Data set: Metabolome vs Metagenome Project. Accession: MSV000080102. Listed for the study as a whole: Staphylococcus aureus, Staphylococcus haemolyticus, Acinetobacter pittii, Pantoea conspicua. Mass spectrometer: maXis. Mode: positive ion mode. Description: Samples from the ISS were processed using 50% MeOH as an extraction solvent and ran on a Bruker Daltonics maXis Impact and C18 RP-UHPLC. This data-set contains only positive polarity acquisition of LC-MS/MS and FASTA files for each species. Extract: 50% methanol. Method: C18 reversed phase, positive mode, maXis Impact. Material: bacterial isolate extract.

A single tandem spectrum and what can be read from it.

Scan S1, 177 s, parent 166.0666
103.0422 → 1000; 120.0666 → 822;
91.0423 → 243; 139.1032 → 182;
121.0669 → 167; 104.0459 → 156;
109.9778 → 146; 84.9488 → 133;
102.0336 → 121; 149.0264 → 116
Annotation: No annotation.
